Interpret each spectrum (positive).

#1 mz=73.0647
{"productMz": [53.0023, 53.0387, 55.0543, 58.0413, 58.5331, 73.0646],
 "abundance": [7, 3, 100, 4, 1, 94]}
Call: Ion C4H9O+, likely [M+H]+ of C4H8O; structure open. Class: Organooxygen compounds. Confidence 0.95. Retention time: 12.2 min.
Ranked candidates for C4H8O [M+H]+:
  Butanone, CCC(C)=O 0.47
  2-methylpropanal, CC(C)C=O 0.11
  something else 0.42
Assigned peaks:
  73.0646 C4H9O+ precursor
  55.0543 C4H7+

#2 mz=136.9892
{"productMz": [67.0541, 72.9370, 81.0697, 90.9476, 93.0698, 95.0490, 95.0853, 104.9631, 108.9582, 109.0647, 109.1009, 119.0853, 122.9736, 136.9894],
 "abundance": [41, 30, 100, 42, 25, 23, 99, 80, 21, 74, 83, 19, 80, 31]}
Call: Reads as iron adduct ion (FeC2H9O3+). Confidence 0.97. Retention time: 12.1 min.

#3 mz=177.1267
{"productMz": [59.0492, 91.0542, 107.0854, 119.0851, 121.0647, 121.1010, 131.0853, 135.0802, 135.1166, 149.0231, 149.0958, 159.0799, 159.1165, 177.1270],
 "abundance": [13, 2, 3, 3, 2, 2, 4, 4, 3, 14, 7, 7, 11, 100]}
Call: The ion is C12H17O+. Confidence 1.00. Retention time: 12.1 min.
Assigned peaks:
  177.1270 C12H17O+ precursor
  159.1165 C12H15+
  149.0958 C10H13O+
  135.1166 C10H15+
  135.0802 C9H11O+
  131.0853 C10H11+
  121.1010 C9H13+
  121.0647 C8H9O+
  119.0851 C9H11+
  107.0854 C8H11+
  91.0542 C7H7+
  59.0492 C3H7O+

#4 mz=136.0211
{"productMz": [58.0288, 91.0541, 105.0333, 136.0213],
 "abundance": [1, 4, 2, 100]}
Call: Tentative composition C7H6NS+. Retention time: 12.1 min.

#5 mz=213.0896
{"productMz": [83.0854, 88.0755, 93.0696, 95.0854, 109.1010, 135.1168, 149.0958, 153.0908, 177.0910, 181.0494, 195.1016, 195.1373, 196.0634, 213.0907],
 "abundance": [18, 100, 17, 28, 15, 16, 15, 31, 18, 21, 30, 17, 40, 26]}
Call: Losses from the precursor: NH3 to 196.0634. By mass alone: 149.0958 C10H13O+, 135.1168 C10H15+, 109.1010 C8H13+, 95.0854 C7H11+, 93.0696 C7H9+, 88.0755 C4H10NO+, 83.0854 C6H11+. Retention time: 12.1 min.

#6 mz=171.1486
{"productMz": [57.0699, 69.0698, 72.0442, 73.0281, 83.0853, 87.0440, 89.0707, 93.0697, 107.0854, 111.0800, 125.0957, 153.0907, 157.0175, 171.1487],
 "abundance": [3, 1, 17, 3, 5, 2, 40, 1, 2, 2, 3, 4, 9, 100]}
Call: [M+H]+ of C9H18N2O; a weak lead is 3-Cyclohexyl-1,1-dimethylurea, CN(C)C(=O)NC1CCCCC1 or something close to it. Confidence 0.57. Retention time: 12.1 min.
Ranked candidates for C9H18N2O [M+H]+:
  3-Cyclohexyl-1,1-dimethylurea, CN(C)C(=O)NC1CCCCC1 0.29
  something else 0.71
Assigned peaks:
  171.1487 C9H19N2O+ precursor
  125.0957 C8H13O+
  111.0800 C7H11O+
  107.0854 C8H11+
  89.0707 C3H9N2O+
  83.0853 C6H11+
  72.0442 C3H6NO+
  57.0699 C4H9+

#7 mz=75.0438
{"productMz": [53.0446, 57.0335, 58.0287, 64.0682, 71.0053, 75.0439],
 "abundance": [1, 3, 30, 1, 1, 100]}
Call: The ion is C3H7O2+. Retention time: 12.0 min.

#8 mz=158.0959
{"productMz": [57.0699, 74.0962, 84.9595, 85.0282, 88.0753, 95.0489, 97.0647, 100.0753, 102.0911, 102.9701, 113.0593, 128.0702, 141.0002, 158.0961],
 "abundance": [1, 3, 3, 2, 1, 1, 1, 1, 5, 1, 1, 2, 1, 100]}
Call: Tentative composition C11H12N+. This scan alone may not settle the call. Retention time: 12.0 min.

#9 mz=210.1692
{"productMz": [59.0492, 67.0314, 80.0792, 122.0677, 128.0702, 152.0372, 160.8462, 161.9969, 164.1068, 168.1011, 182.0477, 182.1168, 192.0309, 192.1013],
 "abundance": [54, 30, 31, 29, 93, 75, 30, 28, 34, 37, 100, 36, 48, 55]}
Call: Tentative composition C9H24NO4+. Another ion of the same compound would help confirm this. Retention time: 12.2 min.

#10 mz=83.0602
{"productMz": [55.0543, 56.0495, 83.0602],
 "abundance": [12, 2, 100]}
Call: Ion C4H7N2+, likely [M+H]+ of C4H6N2; structure open. Retention time: 12.1 min.

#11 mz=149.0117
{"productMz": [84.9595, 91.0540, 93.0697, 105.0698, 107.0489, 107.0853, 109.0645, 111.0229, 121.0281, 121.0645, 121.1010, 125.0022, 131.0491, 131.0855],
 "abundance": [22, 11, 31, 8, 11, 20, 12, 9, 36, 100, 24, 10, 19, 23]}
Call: Not annotated. Retention time: 12.2 min.

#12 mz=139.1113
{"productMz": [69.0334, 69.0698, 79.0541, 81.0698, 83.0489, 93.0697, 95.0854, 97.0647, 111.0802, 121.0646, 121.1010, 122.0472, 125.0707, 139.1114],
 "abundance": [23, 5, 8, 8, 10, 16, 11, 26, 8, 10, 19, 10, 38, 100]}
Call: [M+H]+ of C9H14O; best candidate, uncertain: Isophorone, CC1=CC(=O)CC(C)(C)C1. Class: Organooxygen compounds. Confidence 0.52. Retention time: 12.0 min.
Ranked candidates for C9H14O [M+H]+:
  Isophorone, CC1=CC(=O)CC(C)(C)C1 0.52
  something else 0.48
Assigned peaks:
  139.1114 C9H15O+ precursor
  121.1010 C9H13+
  111.0802 C7H11O+
  97.0647 C6H9O+
  95.0854 C7H11+
  93.0697 C7H9+
  83.0489 C5H7O+
  81.0698 C6H9+
  79.0541 C6H7+
  69.0698 C5H9+
  69.0334 C4H5O+

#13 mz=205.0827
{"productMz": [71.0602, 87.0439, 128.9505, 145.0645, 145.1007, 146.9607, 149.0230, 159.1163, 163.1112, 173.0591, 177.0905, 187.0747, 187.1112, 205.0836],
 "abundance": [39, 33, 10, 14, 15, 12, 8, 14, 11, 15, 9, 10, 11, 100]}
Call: The ion is C10H14NaO3+. Another ion of the same compound would help confirm this. Retention time: 12.1 min.

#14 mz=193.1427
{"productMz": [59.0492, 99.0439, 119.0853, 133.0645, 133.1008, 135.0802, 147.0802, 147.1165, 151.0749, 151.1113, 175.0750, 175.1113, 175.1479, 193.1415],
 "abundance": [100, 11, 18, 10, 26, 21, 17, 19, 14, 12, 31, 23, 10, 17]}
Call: Ion C9H21O4+, likely [M+H]+ of C9H20O4; structure open. Retention time: 12.0 min.

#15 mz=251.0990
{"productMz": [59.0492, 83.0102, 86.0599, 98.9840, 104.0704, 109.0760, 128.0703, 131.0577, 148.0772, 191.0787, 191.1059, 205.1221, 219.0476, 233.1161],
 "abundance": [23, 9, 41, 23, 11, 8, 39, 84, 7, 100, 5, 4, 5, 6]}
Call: [M+Na]+ of C10H16N2O4; best candidate, uncertain: Tetraacetylethylenediamine, CC(=O)N(CCN(C(C)=O)C(C)=O)C(C)=O. Confidence 0.55. Retention time: 12.1 min.
Ranked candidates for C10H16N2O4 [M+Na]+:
  Tetraacetylethylenediamine, CC(=O)N(CCN(C(C)=O)C(C)=O)C(C)=O 0.55
  something else 0.45
Assigned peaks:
  191.0787 C8H12N2NaO2+
  131.0577 C6H8N2Na+
  128.0703 C6H10NO2+
  109.0760 C6H9N2+
  104.0704 C4H10NO2+
  86.0599 C4H8NO+
  83.0102 C2H4NaO2+
  59.0492 C3H7O+

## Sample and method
Mass spectrometer: Q Exactive HF
Study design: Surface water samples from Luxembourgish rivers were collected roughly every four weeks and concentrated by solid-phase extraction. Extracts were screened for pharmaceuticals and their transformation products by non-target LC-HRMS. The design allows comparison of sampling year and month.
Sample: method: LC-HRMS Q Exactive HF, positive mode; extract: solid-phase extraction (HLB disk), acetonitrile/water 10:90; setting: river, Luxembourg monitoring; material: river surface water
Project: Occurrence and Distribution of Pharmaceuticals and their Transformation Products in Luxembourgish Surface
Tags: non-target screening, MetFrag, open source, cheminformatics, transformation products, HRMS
